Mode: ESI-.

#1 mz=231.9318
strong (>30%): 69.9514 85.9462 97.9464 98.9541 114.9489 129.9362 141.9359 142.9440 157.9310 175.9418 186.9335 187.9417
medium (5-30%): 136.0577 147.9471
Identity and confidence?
Likely inorganic or metal-containing ion. RT = 14 s CE 35.

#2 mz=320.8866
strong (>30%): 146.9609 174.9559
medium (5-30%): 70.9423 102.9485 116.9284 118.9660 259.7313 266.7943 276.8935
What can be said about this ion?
Likely inorganic or metal-containing ion. RT = 13 s CE 35.

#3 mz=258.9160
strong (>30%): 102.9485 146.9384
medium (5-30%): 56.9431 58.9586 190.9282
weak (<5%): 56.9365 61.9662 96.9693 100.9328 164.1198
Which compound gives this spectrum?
Likely inorganic or metal-containing ion. RT = 13 s CE 35.

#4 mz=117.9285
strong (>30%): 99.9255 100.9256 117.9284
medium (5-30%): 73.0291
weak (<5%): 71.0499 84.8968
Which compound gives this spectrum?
Likely inorganic or metal-containing ion. RT = 14 s CE 35.

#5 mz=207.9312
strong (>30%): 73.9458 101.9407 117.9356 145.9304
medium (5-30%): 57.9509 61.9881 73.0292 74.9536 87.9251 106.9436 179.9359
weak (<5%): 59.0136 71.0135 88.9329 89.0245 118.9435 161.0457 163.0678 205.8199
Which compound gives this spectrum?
Likely inorganic or metal-containing ion. RT = 13 s CE 35.

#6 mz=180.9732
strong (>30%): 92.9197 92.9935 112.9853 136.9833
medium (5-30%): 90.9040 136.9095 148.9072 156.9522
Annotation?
Ion formula probably C3HF3NaO4-. Another ion of the same compound would help confirm this. The spectrum may be mixed. RT = 13 s CE 35.
Fragment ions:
- 112.9853 C2F3O2- (CHNaO2 lost)
- 136.9833 C2HF3NaO2- (CO2 lost)

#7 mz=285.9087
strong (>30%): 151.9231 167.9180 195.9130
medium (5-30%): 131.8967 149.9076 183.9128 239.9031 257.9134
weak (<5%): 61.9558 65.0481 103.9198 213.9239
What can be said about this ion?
Likely inorganic or metal-containing ion. RT = 11 s CE 35.

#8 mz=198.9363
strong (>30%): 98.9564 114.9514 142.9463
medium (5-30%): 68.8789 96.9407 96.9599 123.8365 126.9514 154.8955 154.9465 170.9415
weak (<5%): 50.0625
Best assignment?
Likely inorganic or metal-containing ion. RT = 11 s CE 35.

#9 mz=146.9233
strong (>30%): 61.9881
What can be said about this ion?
Likely inorganic or metal-containing ion. This scan alone may not settle the call. The spectrum may be mixed. RT = 15 s CE 35.

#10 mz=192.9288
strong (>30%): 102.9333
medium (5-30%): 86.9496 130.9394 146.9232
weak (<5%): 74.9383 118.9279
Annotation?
Likely inorganic or metal-containing ion. RT = 11 s CE 35.

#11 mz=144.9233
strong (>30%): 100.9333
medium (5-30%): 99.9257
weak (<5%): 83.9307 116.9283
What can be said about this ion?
Likely inorganic or metal-containing ion. RT = 15 s CE 35.

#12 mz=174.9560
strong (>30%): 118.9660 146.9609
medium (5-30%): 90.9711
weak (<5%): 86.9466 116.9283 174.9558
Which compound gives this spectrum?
Likely calcium adduct ion: CaC3H3O6-. RT = 13 s CE 35.

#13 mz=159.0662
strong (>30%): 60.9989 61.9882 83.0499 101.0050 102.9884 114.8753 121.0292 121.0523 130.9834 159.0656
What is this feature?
Ion formula probably C7H11O4-. Much of the strong signal is not assigned to this ion. RT = 11 s CE 35.

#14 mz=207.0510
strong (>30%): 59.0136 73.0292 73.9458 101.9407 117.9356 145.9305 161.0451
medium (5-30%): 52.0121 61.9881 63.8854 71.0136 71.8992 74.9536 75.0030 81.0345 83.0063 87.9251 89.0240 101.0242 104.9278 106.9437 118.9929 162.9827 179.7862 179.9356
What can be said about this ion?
The ion is C7H11O7-. Much of the strong signal is not assigned to this ion. RT = 11 s CE 35.

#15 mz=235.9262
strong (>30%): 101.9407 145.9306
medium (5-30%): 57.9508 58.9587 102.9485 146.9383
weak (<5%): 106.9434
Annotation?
Likely inorganic or metal-containing ion. RT = 13 s CE 35.

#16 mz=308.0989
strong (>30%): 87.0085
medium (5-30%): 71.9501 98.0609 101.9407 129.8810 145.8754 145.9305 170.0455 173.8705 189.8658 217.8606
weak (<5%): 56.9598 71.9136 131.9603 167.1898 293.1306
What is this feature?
The ion is C11H18NO9-. Class: Organooxygen compounds. This scan alone may not settle the call. The spectrum may be mixed. RT = 12 s CE 35.
Fragment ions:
- 87.0085 C3H3O3-
- 98.0609 C5H8NO-
- 170.0455 C7H8NO4-

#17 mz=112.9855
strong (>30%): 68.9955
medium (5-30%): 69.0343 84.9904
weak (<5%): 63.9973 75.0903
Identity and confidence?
[M-H]- of C2HF3O2, probably Trifluoroacetic acid, O=C(O)C(F)(F)F. Class: Carboxylic acids and derivatives. RT = 12 s CE 35.
Fragment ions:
- 68.9955 CF3- (CO2 lost)
- 84.9904 CF3O- (CO lost)
Ranked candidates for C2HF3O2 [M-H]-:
- Trifluoroacetic acid, O=C(O)C(F)(F)F, p=0.81
- other, p=0.19

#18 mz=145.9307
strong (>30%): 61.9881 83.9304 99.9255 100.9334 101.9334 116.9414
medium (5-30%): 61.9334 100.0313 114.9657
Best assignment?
Likely inorganic or metal-containing ion. RT = 11 s CE 35.

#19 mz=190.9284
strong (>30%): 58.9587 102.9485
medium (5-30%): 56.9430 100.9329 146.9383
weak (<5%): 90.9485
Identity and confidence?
Likely inorganic or metal-containing ion. RT = 13 s CE 35.

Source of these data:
Organism: Homo sapiens
Acquired on: Thermo Fusion Tribrid Orbitrap
Clinical group: ulcerative colitis
Material: colon biopsy
Treatment: before FMT-AID
Sample: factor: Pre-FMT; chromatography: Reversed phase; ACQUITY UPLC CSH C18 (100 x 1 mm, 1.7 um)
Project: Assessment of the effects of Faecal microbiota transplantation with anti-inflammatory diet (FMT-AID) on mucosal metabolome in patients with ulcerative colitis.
